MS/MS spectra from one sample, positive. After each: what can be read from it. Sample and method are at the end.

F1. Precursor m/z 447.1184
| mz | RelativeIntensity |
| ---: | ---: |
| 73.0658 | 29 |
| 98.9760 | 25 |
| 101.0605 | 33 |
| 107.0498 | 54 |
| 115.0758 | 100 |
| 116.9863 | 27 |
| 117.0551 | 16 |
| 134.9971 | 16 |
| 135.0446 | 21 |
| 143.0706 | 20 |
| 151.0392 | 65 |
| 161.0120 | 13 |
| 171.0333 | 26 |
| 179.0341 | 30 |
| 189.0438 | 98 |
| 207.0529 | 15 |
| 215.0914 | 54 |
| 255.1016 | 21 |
Formula candidates: C16H23N4O9S+ 0.24. Small ions: 117.0551 C5H9O3+, 101.0605 C5H9O2+, 73.0658 C4H9O+. Elutes at 3.6 min.

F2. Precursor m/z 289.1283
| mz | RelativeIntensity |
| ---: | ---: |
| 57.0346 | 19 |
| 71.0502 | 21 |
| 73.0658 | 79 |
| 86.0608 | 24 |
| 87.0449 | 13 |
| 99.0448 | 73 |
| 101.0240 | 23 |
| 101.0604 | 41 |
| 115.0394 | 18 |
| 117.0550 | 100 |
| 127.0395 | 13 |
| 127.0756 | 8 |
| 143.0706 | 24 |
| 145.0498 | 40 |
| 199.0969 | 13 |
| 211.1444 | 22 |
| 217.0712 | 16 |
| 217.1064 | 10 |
Small ions: 117.0550 C5H9O3+, 115.0394 C5H7O3+, 101.0604 C5H9O2+, 101.0240 C4H5O3+, 99.0448 C5H7O2+, 87.0449 C4H7O2+, 86.0608 C4H8NO+, 73.0658 C4H9O+, 71.0502 C4H7O+, 57.0346 C3H5O+. Elutes at 3.7 min.

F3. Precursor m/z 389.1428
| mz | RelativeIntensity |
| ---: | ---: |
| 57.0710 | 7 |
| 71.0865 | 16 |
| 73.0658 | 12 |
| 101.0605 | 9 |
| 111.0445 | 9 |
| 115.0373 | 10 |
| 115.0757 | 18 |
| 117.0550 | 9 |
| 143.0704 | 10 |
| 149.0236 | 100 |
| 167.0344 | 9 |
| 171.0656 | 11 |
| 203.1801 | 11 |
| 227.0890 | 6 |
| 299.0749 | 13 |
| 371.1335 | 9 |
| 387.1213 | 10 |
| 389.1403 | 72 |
Formula candidates: C15H26NaO10+ 0.40. Small ions: 117.0550 C5H9O3+, 101.0605 C5H9O2+, 73.0658 C4H9O+, 71.0865 C5H11+, 57.0710 C4H9+. Elutes at 3.5 min.

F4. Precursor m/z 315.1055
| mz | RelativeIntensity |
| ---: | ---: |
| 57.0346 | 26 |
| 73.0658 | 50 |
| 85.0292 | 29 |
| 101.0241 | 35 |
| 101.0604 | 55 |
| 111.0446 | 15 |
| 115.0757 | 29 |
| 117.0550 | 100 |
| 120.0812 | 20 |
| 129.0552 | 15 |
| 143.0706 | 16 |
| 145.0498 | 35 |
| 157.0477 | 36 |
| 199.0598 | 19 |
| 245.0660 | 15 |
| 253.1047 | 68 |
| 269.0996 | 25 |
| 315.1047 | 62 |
Small ions: 120.0812 C8H10N+, 117.0550 C5H9O3+, 101.0604 C5H9O2+, 101.0241 C4H5O3+, 85.0292 C4H5O2+, 73.0658 C4H9O+, 57.0346 C3H5O+. Elutes at 3.6 min.

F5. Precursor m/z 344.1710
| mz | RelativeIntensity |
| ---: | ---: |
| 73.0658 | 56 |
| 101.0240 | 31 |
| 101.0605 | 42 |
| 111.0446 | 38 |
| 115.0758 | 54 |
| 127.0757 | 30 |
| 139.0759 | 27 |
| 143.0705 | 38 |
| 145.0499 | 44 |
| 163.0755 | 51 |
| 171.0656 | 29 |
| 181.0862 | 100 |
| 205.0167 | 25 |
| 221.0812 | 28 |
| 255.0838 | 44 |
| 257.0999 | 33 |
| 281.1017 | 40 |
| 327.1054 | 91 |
Small ions: 101.0605 C5H9O2+, 101.0240 C4H5O3+, 73.0658 C4H9O+. Elutes at 3.7 min.

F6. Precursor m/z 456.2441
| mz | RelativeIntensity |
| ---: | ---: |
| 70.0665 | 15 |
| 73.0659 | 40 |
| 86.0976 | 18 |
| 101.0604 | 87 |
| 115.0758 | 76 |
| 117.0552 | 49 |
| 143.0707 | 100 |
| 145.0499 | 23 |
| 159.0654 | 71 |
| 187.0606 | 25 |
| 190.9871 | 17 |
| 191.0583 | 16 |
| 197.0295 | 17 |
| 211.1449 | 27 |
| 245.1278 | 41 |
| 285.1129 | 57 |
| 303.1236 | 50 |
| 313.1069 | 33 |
Small ions: 117.0552 C5H9O3+, 101.0604 C5H9O2+, 86.0976 C5H12N+, 73.0659 C4H9O+, 70.0665 C4H8N+. Elutes at 3.7 min.

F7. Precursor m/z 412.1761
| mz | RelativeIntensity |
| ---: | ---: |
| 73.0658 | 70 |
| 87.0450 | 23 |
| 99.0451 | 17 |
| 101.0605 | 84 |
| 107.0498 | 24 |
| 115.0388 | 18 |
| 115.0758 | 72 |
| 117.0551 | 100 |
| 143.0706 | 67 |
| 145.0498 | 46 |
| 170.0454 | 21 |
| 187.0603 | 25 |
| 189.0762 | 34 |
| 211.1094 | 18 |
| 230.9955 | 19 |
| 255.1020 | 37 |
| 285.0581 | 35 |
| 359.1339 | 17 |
Small ions: 117.0551 C5H9O3+, 115.0388 C5H7O3+, 101.0605 C5H9O2+, 99.0451 C5H7O2+, 87.0450 C4H7O2+, 73.0658 C4H9O+. Elutes at 3.5 min.

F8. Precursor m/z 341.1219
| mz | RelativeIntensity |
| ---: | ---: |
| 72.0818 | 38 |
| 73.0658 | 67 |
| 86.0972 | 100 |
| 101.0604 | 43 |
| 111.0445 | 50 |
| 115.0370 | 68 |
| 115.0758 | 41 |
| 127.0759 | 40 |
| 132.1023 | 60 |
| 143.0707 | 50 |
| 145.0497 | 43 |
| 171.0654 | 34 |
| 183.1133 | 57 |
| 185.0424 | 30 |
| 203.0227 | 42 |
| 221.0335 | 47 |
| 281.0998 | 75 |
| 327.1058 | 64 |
Small ions: 86.0972 C5H12N+, 73.0658 C4H9O+, 72.0818 C4H10N+. Elutes at 3.6 min.

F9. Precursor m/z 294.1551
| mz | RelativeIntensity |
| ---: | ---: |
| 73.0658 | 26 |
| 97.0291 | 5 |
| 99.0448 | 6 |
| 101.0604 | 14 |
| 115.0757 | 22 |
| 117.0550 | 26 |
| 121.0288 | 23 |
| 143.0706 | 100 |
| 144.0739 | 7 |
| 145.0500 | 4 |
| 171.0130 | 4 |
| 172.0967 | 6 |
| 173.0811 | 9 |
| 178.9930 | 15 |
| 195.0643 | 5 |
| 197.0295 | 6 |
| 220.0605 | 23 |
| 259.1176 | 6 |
Formula candidates: C12H24NO7+ 0.48. Small ions: 117.0550 C5H9O3+, 101.0604 C5H9O2+, 99.0448 C5H7O2+, 73.0658 C4H9O+. Elutes at 3.6 min.

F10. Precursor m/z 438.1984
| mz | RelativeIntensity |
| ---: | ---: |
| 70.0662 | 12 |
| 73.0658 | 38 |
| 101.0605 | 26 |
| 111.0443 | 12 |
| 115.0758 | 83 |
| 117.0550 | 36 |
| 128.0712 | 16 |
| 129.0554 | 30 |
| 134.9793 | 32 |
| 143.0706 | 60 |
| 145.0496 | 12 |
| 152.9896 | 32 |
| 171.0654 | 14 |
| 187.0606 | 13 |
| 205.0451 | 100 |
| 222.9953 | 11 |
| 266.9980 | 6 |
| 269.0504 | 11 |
Small ions: 117.0550 C5H9O3+, 101.0605 C5H9O2+, 73.0658 C4H9O+, 70.0662 C4H8N+. Elutes at 3.7 min.

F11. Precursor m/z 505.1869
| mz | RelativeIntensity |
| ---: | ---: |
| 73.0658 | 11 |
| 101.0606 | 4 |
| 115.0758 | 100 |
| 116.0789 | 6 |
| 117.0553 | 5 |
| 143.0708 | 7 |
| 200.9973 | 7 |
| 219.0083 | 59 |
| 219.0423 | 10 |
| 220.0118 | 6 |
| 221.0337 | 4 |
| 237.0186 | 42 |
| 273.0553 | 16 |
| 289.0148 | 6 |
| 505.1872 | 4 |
Small ions: 117.0553 C5H9O3+, 73.0658 C4H9O+. Elutes at 3.6 min.

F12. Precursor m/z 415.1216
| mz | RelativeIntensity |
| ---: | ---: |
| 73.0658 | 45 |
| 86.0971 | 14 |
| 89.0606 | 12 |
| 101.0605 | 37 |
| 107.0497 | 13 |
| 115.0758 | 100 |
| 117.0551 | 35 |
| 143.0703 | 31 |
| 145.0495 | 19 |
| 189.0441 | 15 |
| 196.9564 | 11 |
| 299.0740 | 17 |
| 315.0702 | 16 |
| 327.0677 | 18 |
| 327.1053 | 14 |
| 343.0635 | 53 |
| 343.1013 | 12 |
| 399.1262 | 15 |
Small ions: 117.0551 C5H9O3+, 101.0605 C5H9O2+, 89.0606 C4H9O2+, 86.0971 C5H12N+, 73.0658 C4H9O+. Elutes at 3.6 min.

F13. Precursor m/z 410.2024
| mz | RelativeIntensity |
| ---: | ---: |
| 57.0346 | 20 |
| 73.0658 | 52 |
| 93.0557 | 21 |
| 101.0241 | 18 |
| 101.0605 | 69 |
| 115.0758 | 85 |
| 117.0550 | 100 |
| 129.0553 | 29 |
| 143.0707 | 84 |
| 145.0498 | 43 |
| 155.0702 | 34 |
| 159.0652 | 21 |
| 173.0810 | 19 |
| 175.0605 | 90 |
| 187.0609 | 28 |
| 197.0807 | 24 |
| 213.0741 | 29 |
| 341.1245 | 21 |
Small ions: 117.0550 C5H9O3+, 101.0605 C5H9O2+, 101.0241 C4H5O3+, 93.0557 C3H9O3+, 73.0658 C4H9O+, 57.0346 C3H5O+. Elutes at 3.8 min.

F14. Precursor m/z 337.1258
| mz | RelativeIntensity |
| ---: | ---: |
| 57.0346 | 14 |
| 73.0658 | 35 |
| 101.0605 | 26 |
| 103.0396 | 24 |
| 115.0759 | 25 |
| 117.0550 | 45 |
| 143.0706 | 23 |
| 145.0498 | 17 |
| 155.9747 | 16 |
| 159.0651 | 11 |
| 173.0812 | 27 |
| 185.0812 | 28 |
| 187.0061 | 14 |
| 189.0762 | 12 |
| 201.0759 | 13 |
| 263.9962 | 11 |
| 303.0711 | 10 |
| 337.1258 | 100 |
Small ions: 117.0550 C5H9O3+, 103.0396 C4H7O3+, 101.0605 C5H9O2+, 73.0658 C4H9O+, 57.0346 C3H5O+. Elutes at 3.7 min.

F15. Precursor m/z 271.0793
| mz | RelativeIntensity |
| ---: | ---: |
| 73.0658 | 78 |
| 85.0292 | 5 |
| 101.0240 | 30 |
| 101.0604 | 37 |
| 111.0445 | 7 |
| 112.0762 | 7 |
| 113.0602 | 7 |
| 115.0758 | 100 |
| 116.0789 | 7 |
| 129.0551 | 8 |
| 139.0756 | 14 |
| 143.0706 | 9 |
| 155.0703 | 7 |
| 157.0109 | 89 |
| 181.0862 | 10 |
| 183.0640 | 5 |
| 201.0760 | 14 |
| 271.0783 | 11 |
Formula candidates: C10H16NaO7+ 0.32. Small ions: 101.0604 C5H9O2+, 101.0240 C4H5O3+, 85.0292 C4H5O2+, 73.0658 C4H9O+. Elutes at 3.5 min.

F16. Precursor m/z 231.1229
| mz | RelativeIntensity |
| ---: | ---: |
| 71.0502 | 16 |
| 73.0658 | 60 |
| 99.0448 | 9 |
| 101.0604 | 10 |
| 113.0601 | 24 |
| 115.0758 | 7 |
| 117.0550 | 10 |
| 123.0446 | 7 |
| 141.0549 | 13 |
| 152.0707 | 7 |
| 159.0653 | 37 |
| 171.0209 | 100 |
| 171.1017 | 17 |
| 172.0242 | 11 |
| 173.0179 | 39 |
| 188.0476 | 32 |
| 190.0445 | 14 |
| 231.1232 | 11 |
Best ion formula, uncertain: C11H19O5+. Elutes at 3.8 min.

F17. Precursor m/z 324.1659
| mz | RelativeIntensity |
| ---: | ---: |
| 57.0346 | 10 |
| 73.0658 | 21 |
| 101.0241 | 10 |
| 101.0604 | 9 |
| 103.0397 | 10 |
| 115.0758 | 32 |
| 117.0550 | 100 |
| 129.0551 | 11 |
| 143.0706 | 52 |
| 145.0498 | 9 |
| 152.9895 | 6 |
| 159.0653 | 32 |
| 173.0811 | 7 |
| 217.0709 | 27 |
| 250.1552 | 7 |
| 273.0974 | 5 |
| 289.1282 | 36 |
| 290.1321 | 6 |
Formula candidates: C13H26NO8+ 0.54. If right, neutral C13H22O8, [M+NH4]+. If C13H26NO8+: assigned ions: 289.1282 C13H21O7+, 173.0811 C8H13O4+, 159.0653 C7H11O4+, 145.0498 C6H9O4+, 129.0551 C6H9O3+, 117.0550 C5H9O3+, 115.0758 C6H11O2+, 103.0397 C4H7O3+, 101.0604 C5H9O2+, 101.0241 C4H5O3+, 73.0658 C4H9O+, 57.0346 C3H5O+. Elutes at 3.6 min.

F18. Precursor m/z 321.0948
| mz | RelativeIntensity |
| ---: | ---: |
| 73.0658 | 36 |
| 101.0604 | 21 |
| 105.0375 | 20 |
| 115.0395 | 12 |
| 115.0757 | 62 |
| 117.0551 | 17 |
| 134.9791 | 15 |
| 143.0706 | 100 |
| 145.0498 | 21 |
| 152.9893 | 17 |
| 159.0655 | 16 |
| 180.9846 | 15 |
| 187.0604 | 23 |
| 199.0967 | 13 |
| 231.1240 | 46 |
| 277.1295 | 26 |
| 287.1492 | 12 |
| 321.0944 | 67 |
Ion C14H18NaO7+, likely [M+Na]+ of C14H18O7; structure open. Another ion of the same compound would help confirm this. (p = 0.87). Elutes at 3.7 min.
Fragment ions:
- 73.0658 = C4H9O+
- 101.0604 = C5H9O2+
- 115.0395 = C5H7O3+
- 115.0757 = C6H11O2+
- 117.0551 = C5H9O3+
- 145.0498 = C6H9O4+
- 159.0655 = C7H11O4+
- 187.0604 = C8H11O5+
- 199.0967 = C10H15O4+
- 321.0944 = precursor

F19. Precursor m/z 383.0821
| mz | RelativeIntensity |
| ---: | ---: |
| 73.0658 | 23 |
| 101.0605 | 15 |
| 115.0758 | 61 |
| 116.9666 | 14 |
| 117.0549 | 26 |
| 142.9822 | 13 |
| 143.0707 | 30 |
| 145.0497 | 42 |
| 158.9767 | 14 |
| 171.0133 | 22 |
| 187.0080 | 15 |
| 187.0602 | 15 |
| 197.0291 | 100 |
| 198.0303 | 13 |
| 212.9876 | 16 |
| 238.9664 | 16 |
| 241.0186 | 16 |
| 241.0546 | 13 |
Small ions: 117.0549 C5H9O3+, 101.0605 C5H9O2+, 73.0658 C4H9O+. Elutes at 3.6 min.

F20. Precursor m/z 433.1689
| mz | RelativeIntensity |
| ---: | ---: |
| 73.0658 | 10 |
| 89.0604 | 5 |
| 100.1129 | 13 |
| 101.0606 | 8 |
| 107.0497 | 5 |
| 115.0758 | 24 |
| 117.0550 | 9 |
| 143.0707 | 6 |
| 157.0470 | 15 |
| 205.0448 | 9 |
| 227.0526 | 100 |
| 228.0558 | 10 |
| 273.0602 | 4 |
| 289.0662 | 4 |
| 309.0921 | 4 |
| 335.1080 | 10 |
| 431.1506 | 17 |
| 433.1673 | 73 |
Small ions: 117.0550 C5H9O3+, 101.0606 C5H9O2+, 100.1129 C6H14N+, 73.0658 C4H9O+. Elutes at 3.7 min.

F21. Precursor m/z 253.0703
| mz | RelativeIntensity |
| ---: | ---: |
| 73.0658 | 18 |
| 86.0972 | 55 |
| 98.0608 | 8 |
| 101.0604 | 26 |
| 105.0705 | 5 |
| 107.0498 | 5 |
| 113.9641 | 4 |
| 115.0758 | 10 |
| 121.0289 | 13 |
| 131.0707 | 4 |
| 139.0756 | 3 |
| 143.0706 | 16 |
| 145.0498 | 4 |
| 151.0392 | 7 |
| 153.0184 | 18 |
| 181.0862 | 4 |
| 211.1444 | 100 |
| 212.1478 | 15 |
Losses from the precursor: C5H8O4 to 121.0289. Small ions: 105.0705 C8H9+, 101.0604 C5H9O2+, 98.0608 C5H8NO+, 73.0658 C4H9O+. Elutes at 3.8 min.

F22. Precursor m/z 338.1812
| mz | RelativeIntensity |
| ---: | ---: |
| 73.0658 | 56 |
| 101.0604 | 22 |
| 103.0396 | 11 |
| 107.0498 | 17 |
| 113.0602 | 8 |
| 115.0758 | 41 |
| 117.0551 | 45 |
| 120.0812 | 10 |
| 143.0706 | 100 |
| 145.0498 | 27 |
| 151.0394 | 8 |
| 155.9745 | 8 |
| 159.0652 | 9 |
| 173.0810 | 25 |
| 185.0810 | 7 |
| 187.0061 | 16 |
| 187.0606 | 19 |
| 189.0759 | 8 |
Formula candidates: C14H28NO8+ 0.56. If C14H28NO8+: fragments: 189.0759 C8H13O5+, 185.0810 C9H13O4+, 173.0810 C8H13O4+, 159.0652 C7H11O4+, 151.0394 C8H7O3+, 145.0498 C6H9O4+, 117.0551 C5H9O3+, 115.0758 C6H11O2+, 113.0602 C6H9O2+, 107.0498 C7H7O+, 103.0396 C4H7O3+, 101.0604 C5H9O2+, 73.0658 C4H9O+. Elutes at 3.6 min.

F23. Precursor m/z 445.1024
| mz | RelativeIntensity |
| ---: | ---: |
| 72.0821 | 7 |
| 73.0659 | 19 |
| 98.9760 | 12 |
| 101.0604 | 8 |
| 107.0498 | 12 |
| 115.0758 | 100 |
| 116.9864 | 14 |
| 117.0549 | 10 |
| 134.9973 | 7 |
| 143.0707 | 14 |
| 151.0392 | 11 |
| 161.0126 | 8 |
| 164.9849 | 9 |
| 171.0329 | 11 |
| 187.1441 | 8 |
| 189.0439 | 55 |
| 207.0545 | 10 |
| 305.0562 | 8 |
Formula candidates: C16H21N4O9S+ 0.23. Small ions: 117.0549 C5H9O3+, 101.0604 C5H9O2+, 73.0659 C4H9O+, 72.0821 C4H10N+. Elutes at 3.5 min.

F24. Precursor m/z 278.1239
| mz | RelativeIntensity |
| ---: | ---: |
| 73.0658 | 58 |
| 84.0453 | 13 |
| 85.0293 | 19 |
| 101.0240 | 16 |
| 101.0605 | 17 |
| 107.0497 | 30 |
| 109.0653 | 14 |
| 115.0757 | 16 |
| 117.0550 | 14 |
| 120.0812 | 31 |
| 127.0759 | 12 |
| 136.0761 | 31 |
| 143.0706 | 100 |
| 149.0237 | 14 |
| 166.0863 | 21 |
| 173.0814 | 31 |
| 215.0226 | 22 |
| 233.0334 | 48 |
Best ion formula, uncertain: C11H20NO7+. (p = 0.72). Elutes at 3.5 min.
Fragment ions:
- 73.0658 = C4H9O+
- 85.0293 = C4H5O2+
- 101.0240 = C4H5O3+
- 101.0605 = C5H9O2+
- 107.0497 = C7H7O+
- 109.0653 = C7H9O+
- 115.0757 = C6H11O2+
- 117.0550 = C5H9O3+
- 127.0759 = C7H11O2+
- 149.0237 = C8H5O3+
- 166.0863 = C9H12NO2+
- 173.0814 = C8H13O4+

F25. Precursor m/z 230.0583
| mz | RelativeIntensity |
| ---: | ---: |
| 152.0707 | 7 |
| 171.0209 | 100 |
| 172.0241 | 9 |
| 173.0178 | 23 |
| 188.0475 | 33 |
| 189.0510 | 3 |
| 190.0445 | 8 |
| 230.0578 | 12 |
Formula candidates: C9H13NO4P+ 0.18. Losses from the precursor: C2H2O to 188.0475. Elutes at 3.7 min.

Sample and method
Source: Fusarium fujikuroi
Instrument: Q Exactive
Treatment: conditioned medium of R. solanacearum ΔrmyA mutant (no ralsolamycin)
Medium: high-nitrogen ICI medium (60 mM NH4NO3)
Material: culture extract
Study: Fusarium
